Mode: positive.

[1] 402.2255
402.225, 56 (C23H32NO5+ precursor)
385.200, 183 (C23H29O5+ loss of NH3)
299.258, 43
251.128, 665 (C14H19O4+)
235.133, 41 (C14H19O3+)
171.117, 33
133.065, 999 (C9H9O+)
Call: Ion formula probably C23H32NO5+. RT 0.9 min.

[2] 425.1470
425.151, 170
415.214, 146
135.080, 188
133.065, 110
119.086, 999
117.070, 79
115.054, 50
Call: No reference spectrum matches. No confident formula. By mass alone: 119.086 C9H11+, 117.070 C9H9+. RT 0.8 min.

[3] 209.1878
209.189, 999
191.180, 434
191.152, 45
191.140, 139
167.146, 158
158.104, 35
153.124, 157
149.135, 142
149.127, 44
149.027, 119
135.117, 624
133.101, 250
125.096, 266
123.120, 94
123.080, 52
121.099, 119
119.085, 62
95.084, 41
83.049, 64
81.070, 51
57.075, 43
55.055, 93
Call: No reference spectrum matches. No confident formula. Mass differences fit C4H8 to 153.124. By mass alone: 135.117 C10H15+. RT 0.8 min.

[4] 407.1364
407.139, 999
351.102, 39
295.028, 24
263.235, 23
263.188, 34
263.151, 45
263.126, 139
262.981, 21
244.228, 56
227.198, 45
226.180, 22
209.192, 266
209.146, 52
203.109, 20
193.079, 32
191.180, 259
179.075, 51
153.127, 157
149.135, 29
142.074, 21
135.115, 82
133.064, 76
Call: Ion formula probably C21H24KN2O4+. Another ion of the same compound would help confirm this. RT 0.8 min.

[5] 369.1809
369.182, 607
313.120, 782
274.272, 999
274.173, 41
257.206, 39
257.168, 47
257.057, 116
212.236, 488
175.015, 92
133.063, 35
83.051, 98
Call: C21H25N2O4+; most likely C21H24N2O4 as [M+H]+. No structure assigned. RT 0.8 min.

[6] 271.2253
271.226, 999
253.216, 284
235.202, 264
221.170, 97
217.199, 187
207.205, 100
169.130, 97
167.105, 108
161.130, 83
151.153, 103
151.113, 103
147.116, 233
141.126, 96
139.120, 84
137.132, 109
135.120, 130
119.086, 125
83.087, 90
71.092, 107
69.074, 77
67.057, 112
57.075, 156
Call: Ion formula probably C16H31O3+. RT 0.8 min.

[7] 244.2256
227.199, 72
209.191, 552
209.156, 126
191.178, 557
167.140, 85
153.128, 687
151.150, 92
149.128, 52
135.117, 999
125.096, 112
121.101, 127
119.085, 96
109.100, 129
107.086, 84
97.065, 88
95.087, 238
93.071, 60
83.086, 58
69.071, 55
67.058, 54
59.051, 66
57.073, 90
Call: Ion formula C14H30NO2+; adduct and structure open. Some main peaks are unassigned, so the spectrum may be mixed. RT 0.8 min.

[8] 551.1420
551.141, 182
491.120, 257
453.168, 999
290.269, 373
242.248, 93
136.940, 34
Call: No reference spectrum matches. No confident formula. Mass differences fit C2H4O2 to 491.120, H3PO4 to 453.168. RT 0.8 min.

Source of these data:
Source: Mus musculus
Time: 1 year old
Genotype: ABCA1/ABCG1 double knockout, RPE specific (Tyrosinase Cre)
Material: retinal tissue
Sex: male
Method: QTOF positive mode
Project: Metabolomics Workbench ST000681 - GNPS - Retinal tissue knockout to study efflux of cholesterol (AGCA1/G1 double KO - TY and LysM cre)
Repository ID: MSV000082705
